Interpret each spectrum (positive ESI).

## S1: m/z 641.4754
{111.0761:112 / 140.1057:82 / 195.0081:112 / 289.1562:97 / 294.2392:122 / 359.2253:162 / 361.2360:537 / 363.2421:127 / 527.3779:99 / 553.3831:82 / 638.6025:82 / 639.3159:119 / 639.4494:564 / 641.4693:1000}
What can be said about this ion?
Best ion formula, uncertain: C40H65O6+. A better scan would help confirm this. Retention time: 5.9 min.

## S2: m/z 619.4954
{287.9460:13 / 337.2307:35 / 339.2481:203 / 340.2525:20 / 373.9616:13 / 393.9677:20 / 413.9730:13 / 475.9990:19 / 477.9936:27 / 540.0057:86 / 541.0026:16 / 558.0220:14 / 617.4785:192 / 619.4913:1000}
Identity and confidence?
Best ion formula, uncertain: C38H67O6+. A better scan would help confirm this. Retention time: 6.0 min.

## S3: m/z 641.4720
{133.0866:66 / 147.0782:73 (C10H11O+) / 239.1252:61 (C13H19O4+) / 242.8346:48 / 274.1237:58 / 361.2320:1000 (C22H33O4+) / 362.2360:192 / 363.2335:48 / 377.2203:50 / 483.0736:53 / 617.3848:51 / 639.3987:62 / 639.4817:120 / 641.4706:802 (C40H65O6+ precursor)}
What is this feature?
Best ion formula, uncertain: C40H65O6+. A better scan would help confirm this. Retention time: 6.0 min.

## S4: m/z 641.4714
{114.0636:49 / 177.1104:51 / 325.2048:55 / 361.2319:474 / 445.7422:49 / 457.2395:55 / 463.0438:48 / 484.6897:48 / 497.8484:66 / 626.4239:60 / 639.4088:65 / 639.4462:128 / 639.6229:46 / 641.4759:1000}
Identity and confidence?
Best ion formula, uncertain: C40H65O6+. A better scan would help confirm this. Retention time: 6.0 min.

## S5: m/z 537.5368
{206.8873:43 / 254.2465:77 (C16H32NO+) / 281.2922:70 (C18H37N2+) / 282.2767:1000 (C18H36NO+) / 283.2782:182 / 299.3061:469 (C18H39N2O+) / 305.1530:51 / 310.2975:48 / 331.2905:43 / 381.3001:55 / 485.4321:42 / 520.1039:52 / 535.4349:83 / 537.5297:286 (C34H69N2O2+ precursor)}
Identity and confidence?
[M+H]+ of C34H68N2O2; a weak lead is N-[2-(hexadecanoylamino)ethyl]hexadecanamide, CCCCCCCCCCCCCCCC(=O)NCCNC(=O)CCCCCCCCCCCCCCC or something close to it. A better scan would help confirm this. Retention time: 6.0 min.
Candidates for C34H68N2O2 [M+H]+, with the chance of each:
N-[2-(hexadecanoylamino)ethyl]hexadecanamide, CCCCCCCCCCCCCCCC(=O)NCCNC(=O)CCCCCCCCCCCCCCC 0.63
other 0.37

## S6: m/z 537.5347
{80.9461:47 / 179.1433:32 / 193.1060:35 / 281.2917:370 (C18H37N2+) / 282.2756:891 (C18H36NO+) / 283.2821:324 / 284.2810:42 / 299.3033:658 (C18H39N2O+) / 300.3094:154 / 390.4312:36 / 489.8083:59 / 519.5210:41 (C34H67N2O+ (H2O lost)) / 523.2731:32 / 537.5374:1000 (C34H69N2O2+ precursor)}
Which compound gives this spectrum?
[M+H]+ of C34H68N2O2; a weak lead is N-[2-(hexadecanoylamino)ethyl]hexadecanamide, CCCCCCCCCCCCCCCC(=O)NCCNC(=O)CCCCCCCCCCCCCCC or something close to it. Retention time: 6.0 min.
Candidates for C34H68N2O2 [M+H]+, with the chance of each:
N-[2-(hexadecanoylamino)ethyl]hexadecanamide, CCCCCCCCCCCCCCCC(=O)NCCNC(=O)CCCCCCCCCCCCCCC 0.65
other 0.35

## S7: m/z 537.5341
{196.8640:34 / 196.9952:51 / 281.2930:562 (C18H37N2+) / 282.2771:987 (C18H36NO+) / 283.2805:239 / 284.2850:64 / 299.3030:801 (C18H39N2O+) / 300.3125:126 / 310.3065:31 / 422.0163:32 / 489.7985:38 / 519.5212:77 (C34H67N2O+ (H2O lost)) / 535.4382:59 / 537.5363:1000 (C34H69N2O2+ precursor)}
Annotation?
[M+H]+ of C34H68N2O2; a weak lead is N-[2-(hexadecanoylamino)ethyl]hexadecanamide, CCCCCCCCCCCCCCCC(=O)NCCNC(=O)CCCCCCCCCCCCCCC or something close to it. Likely class: Fatty Acyls. Retention time: 6.0 min.
Candidates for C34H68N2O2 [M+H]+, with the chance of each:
N-[2-(hexadecanoylamino)ethyl]hexadecanamide, CCCCCCCCCCCCCCCC(=O)NCCNC(=O)CCCCCCCCCCCCCCC 0.65
other 0.35

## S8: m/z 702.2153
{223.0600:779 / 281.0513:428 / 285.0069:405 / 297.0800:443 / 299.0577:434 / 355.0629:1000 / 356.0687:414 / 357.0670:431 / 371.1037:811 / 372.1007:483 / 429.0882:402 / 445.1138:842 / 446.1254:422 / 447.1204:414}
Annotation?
Likely siloxane background ion. Retention time: 6.1 min.

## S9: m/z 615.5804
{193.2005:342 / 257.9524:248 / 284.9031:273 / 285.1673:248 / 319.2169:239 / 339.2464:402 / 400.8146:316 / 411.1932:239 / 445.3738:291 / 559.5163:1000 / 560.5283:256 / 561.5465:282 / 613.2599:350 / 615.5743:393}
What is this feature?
Best ion formula, uncertain: C38H76N2NaO2+. Another ion of the same compound would help confirm this. Some main peaks are unassigned, so the spectrum may be mixed. Retention time: 6.1 min.

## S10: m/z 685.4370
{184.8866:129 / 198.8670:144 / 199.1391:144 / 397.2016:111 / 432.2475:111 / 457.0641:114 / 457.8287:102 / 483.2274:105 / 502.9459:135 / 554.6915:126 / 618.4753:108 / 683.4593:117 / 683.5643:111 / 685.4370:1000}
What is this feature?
Composition C42H63NaO4P+; not identified further. Another ion of the same compound would help confirm this. Some main peaks are unassigned, so the spectrum may be mixed. Retention time: 6.3 min.

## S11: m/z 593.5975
{141.0012:131 / 189.1017:100 / 196.8650:122 / 255.0350:103 / 309.3270:253 (C20H41N2+) / 310.3082:1000 (C20H40NO+) / 311.3158:125 / 327.3330:322 (C20H43N2O+) / 328.3325:136 / 340.3493:194 / 359.0520:100 / 407.3515:103 / 432.8075:111 / 593.5934:336 (C38H77N2O2+ precursor)}
What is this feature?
Best ion formula, uncertain: C38H77N2O2+. Retention time: 6.3 min.
Candidates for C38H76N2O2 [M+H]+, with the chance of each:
CCCCCCCCCCCCCCCCCC(=O)NCCNC(=O)CCCCCCCCCCCCCCCCC 0.49
CC(C)CCCCCCCCCCCCCCC(=O)NCCNC(=O)CCCCCCCCCCCCCCC(C)C 0.04
other 0.47

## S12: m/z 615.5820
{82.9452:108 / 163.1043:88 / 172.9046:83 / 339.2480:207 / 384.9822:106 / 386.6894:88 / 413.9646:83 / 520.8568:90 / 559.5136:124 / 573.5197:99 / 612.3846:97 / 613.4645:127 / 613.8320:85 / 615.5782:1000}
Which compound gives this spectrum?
Best ion formula, uncertain: C38H76N2NaO2+. Another ion of the same compound would help confirm this. Retention time: 6.3 min.

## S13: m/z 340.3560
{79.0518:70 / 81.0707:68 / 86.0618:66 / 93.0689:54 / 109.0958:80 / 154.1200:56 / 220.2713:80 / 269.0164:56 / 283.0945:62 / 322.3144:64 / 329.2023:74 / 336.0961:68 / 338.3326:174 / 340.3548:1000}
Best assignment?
Best ion formula, uncertain: C22H46NO+. A better scan would help confirm this. Retention time: 6.4 min.

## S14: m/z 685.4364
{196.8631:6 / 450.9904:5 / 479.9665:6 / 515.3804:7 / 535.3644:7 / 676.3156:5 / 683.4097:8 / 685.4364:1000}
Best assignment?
Composition C42H63NaO4P+; not identified further. Another ion of the same compound would help confirm this. Retention time: 6.4 min.

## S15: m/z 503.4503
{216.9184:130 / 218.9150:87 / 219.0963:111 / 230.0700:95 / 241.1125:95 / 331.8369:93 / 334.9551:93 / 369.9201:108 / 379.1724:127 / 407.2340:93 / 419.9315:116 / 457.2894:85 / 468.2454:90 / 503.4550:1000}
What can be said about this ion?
Best ion formula, uncertain: C30H60N2NaO2+. Another ion of the same compound would help confirm this. Retention time: 6.5 min.

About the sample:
Species: Homo sapiens
Instrument: maXis
Study: DrugMetabolism
Tags: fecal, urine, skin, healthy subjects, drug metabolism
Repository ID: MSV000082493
